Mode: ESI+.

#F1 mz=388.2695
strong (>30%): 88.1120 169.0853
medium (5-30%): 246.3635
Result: Ion formula probably C20H38NO6+. A better scan would help confirm this. (p = 0.71) The spectrum may be mixed. RT = 3.0 min Energy setting: 30.
Peaks: m/z 88.1120 C5H14N+ | m/z 169.0853 C9H13O3+

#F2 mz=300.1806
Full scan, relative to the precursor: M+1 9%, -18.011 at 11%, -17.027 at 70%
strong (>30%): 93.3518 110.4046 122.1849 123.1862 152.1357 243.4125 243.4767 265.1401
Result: Ion formula probably C15H26NO5+. A better scan would help confirm this. Some main peaks are unassigned, so the spectrum may be mixed. RT = 3.0 min Energy setting: 30.

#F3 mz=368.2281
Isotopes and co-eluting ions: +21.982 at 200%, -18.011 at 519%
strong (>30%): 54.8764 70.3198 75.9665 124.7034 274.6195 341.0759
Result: Ion formula probably C16H34NO8+. Another ion of the same compound would help confirm this. Some main peaks are unassigned, so the spectrum may be mixed. RT = 3.0 min Energy setting: 30.

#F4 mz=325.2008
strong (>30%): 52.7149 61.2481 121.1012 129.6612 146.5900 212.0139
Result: The ion is C18H29O5+. A better scan would help confirm this. Some main peaks are unassigned, so the spectrum may be mixed. The spectrum may be mixed. RT = 3.0 min Energy setting: 30.

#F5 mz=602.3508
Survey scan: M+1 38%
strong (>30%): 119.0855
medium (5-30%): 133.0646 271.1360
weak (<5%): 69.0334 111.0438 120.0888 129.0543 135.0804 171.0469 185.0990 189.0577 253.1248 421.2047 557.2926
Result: Tentative formulas, best first: C34H52NO6S+ 0.81. Assuming C34H52NO6S+: assigned ions: 271.1360 C14H23O3S+, 133.0646 C9H9O+, 119.0855 C9H11+. RT = 3.0 min Energy setting: 30.

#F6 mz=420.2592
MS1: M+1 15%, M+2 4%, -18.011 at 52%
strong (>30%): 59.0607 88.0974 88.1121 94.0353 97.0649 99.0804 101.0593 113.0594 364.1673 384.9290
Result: Ion formula probably C20H38NO8+. A better scan would help confirm this. (p = 0.83). RT = 3.0 min Energy setting: 30.
Peaks: m/z 88.1121 C5H14N+ | m/z 97.0649 C6H9O+ | m/z 99.0804 C6H11O+ | m/z 101.0593 C5H9O2+ | m/z 113.0594 C6H9O2+

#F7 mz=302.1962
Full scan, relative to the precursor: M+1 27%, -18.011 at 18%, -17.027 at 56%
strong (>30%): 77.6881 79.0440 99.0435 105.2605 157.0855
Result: The ion is C15H28NO5+. Some main peaks are unassigned, so the spectrum may be mixed. RT = 3.0 min Energy setting: 30.

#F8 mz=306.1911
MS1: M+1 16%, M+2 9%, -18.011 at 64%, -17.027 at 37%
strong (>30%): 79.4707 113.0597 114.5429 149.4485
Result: The ion is C14H28NO6+. A better scan would help confirm this. Some main peaks are unassigned, so the spectrum may be mixed. RT = 3.0 min Energy setting: 30.

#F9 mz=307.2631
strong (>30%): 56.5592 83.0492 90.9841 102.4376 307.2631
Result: The ion is C20H35O2+. A better scan would help confirm this. Some main peaks are unassigned, so the spectrum may be mixed. The spectrum may be mixed. RT = 3.0 min Energy setting: 30.

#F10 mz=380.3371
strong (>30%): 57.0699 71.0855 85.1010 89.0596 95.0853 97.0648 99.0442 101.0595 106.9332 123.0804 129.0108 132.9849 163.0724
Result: Tentatively 3,6,9,12-Tetraoxatetracosan-1-ol, CCCCCCCCCCCCOCCOCCOCCOCCO or a related isomer (C20H42O5, [M+NH4]+). (p = 0.70) The spectrum may be mixed. RT = 3.0 min Energy setting: 30.
Peaks: m/z 57.0699 C4H9+ | m/z 71.0855 C5H11+ | m/z 85.1010 C6H13+ | m/z 95.0853 C7H11+ | m/z 97.0648 C6H9O+ | m/z 99.0442 C5H7O2+ | m/z 101.0595 C5H9O2+ | m/z 123.0804 C8H11O+
Ranked candidates for C20H42O5 [M+NH4]+: 3,6,9,12-Tetraoxatetracosan-1-ol, CCCCCCCCCCCCOCCOCCOCCOCCO, p=0.70 | not listed, p=0.30

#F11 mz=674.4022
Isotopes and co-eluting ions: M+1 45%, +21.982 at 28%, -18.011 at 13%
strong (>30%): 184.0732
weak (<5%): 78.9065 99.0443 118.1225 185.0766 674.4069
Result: Probably PS 28:3, C34H60NO10P, as [M+H]+. A better scan would help confirm this. (p = 0.77). RT = 3.0 min Energy setting: 30.
Peaks: m/z 118.1225 C6H16NO+ | m/z 184.0732 C5H15NO4P+ | m/z 674.4069 C34H61NO10P+ (precursor)

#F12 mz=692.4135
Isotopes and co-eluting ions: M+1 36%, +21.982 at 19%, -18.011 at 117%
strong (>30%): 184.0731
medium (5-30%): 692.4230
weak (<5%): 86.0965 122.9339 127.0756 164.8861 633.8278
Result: Ion formula probably C34H63NO11P+. Another ion of the same compound would help confirm this. (p = 0.67). RT = 3.0 min Energy setting: 30.
Peaks: m/z 184.0731 C5H15NO4P+

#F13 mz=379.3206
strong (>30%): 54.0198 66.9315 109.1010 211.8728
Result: Ion formula probably C24H43O3+. A better scan would help confirm this. Some main peaks are unassigned, so the spectrum may be mixed. The spectrum may be mixed. RT = 3.1 min Energy setting: 30.

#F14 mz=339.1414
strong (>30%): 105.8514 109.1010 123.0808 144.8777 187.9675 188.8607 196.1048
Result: The ion is C15H24NaO7+. Another ion of the same compound would help confirm this. Some main peaks are unassigned, so the spectrum may be mixed. The spectrum may be mixed. RT = 3.1 min Energy setting: 30.

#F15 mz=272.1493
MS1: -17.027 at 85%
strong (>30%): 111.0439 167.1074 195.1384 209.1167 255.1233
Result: Ion formula probably C13H22NO5+. (p = 0.83). RT = 3.1 min Energy setting: 30.
Peaks: m/z 111.0439 C6H7O2+ (C7H15NO3 lost) | m/z 195.1384 C12H19O2+ (CH3NO3 lost) | m/z 209.1167 C12H17O3+ (CH5NO2 lost)

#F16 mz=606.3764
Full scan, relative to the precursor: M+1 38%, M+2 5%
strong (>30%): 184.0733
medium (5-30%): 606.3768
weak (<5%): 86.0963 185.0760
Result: A weak lead: PC 22:2;O, C30H56NO9P, [M+H]+. (p = 0.56). RT = 3.1 min Energy setting: 30.
Peaks: m/z 184.0733 C5H15NO4P+ | m/z 606.3768 C30H57NO9P+ (precursor)

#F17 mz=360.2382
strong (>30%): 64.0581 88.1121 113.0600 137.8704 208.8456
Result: The ion is C18H34NO6+. A better scan would help confirm this. Some main peaks are unassigned, so the spectrum may be mixed. The spectrum may be mixed. RT = 3.1 min Energy setting: 30.

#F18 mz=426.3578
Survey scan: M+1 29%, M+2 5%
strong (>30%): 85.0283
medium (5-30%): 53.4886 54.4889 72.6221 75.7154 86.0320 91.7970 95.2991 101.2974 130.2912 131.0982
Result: Ion formula probably C25H48NO4+. Some main peaks are unassigned, so the spectrum may be mixed. RT = 3.1 min Energy setting: 30.

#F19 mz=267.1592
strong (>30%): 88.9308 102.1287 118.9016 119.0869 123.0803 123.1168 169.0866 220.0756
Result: The ion is C15H23O4+. A better scan would help confirm this. (p = 0.96) The spectrum may be mixed. RT = 3.1 min Energy setting: 30.
Peaks: m/z 123.0803 C8H11O+ (C7H12O3 lost) | m/z 123.1168 C9H15+ (C6H8O4 lost) | m/z 169.0866 C9H13O3+ (C6H10O lost)

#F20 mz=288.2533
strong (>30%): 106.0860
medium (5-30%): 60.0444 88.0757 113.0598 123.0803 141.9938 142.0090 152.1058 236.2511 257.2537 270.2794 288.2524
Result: Tentatively Lauryl diethanolamide, CCCCCCCCCCCC(=O)N(CCO)CCO or a related isomer (C16H33NO3, [M+H]+). Likely class: Fatty Acyls. (p = 0.56) The spectrum may be mixed. RT = 3.1 min Energy setting: 30.
Peaks: m/z 60.0444 C2H6NO+ | m/z 88.0757 C4H10NO+ | m/z 106.0860 C4H12NO2+ (C12H22O lost) | m/z 113.0598 C6H9O2+ (C10H25NO lost) | m/z 123.0803 C8H11O+ (C8H23NO2 lost) | m/z 152.1058 C9H14NO+ (C7H20O2 lost) | m/z 288.2524 C16H34NO3+ (precursor)
Ranked candidates for C16H33NO3 [M+H]+: Lauryl diethanolamide, CCCCCCCCCCCC(=O)N(CCO)CCO, p=0.56 | not listed, p=0.44

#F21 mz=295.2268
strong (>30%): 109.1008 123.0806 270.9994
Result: Ion formula probably C18H31O3+. (p = 0.75) The spectrum may be mixed. RT = 3.1 min Energy setting: 30.
Peaks: m/z 109.1008 C8H13+ (C10H18O3 lost) | m/z 123.0806 C8H11O+ (C10H20O2 lost)

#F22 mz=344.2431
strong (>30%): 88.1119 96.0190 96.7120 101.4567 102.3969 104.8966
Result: Ion formula probably C18H34NO5+. A better scan would help confirm this. Some main peaks are unassigned, so the spectrum may be mixed. The spectrum may be mixed. RT = 3.1 min Energy setting: 30.

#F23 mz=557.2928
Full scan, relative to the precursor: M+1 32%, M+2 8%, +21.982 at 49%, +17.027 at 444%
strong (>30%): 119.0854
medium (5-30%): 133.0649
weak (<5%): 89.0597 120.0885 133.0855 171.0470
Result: Tentative formulas, best first: C32H45O6S+ 0.58. If right, neutral C32H44O6S, [M+H]+. Assuming C32H45O6S+: peaks explained: 133.0649 C9H9O+, 119.0854 C9H11+. RT = 3.1 min Energy setting: 30.

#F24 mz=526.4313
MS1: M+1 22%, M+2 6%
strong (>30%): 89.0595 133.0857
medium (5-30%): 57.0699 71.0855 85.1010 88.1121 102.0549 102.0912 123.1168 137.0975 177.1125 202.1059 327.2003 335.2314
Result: Tentatively CCCCCCCCCCCCCOCCOCCOCCOCCOCCOCCOCCO or a related isomer (C27H56O8, [M+NH4]+). Likely class: Organooxygen compounds. (p = 0.69). RT = 3.1 min Energy setting: 30.
Peaks: m/z 57.0699 C4H9+ | m/z 71.0855 C5H11+ | m/z 85.1010 C6H13+ | m/z 123.1168 C9H15+ | m/z 327.2003 C14H31O8+ (C13H29N lost)
Ranked candidates for C27H56O8 [M+NH4]+: CCCCCCCCCCCCCOCCOCCOCCOCCOCCOCCOCCO, p=0.69 | CC(C)CCCCCCCCCCOCCOCCOCCOCCOCCOCCOCCO, p=0.04 | not listed, p=0.27

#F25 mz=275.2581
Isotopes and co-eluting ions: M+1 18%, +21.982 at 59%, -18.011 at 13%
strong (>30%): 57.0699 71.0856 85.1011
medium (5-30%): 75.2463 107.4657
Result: Likely formula C16H34O3 ([M+H]+, ion C16H35O3+). (p = 0.98). RT = 3.1 min Energy setting: 30.
Peaks: m/z 57.0699 C4H9+ | m/z 71.0856 C5H11+ | m/z 85.1011 C6H13+ (C10H22O3 lost)

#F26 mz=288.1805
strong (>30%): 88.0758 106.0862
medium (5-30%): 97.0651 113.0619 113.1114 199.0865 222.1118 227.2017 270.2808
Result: The ion is C14H26NO5+. A better scan would help confirm this. (p = 0.91) The spectrum may be mixed. RT = 3.1 min Energy setting: 30.
Peaks: m/z 88.0758 C4H10NO+ | m/z 97.0651 C6H9O+ (C8H17NO4 lost) | m/z 106.0862 C4H12NO2+ (C10H14O3 lost) | m/z 222.1118 C12H16NO3+ (C2H10O2 lost)

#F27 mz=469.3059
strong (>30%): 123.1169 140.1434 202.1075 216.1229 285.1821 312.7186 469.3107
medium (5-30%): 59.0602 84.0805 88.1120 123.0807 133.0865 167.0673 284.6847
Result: Tentative formulas, best first: C28H41N2O4+ 0.81. If right, neutral C28H40N2O4, [M+H]+. Assuming C28H41N2O4+: fragments: 216.1229 C10H18NO4+, 202.1075 C9H16NO4+, 140.1434 C9H18N+, 123.1169 C9H15+, 123.0807 C8H11O+, 88.1120 C5H14N+, 84.0805 C5H10N+, 59.0602 C2H7N2+. The spectrum may be mixed. RT = 3.1 min Energy setting: 30.

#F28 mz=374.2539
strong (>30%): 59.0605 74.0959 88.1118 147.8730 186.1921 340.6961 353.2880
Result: Ion formula probably C19H36NO6+. A better scan would help confirm this. Some main peaks are unassigned, so the spectrum may be mixed. The spectrum may be mixed. RT = 3.1 min Energy setting: 30.

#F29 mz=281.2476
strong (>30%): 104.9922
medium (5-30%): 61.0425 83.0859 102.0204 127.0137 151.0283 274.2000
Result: Ion formula probably C18H33O2+. A better scan would help confirm this. Some main peaks are unassigned, so the spectrum may be mixed. The spectrum may be mixed. RT = 3.1 min Energy setting: 30.

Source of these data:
Organism: Caenorhabditis elegans
Instrument: Thermo Orbitrap ID-X Tribrid
Run details: genotype: osm-8(dr170) mutant; time: day 1 adult; medium: NGM plates with OP50, 51 mM NaCl; material: whole worms (day 1 adults); method: positive mode lipidomics, C18; sample source: C.Elegans tissue
Project: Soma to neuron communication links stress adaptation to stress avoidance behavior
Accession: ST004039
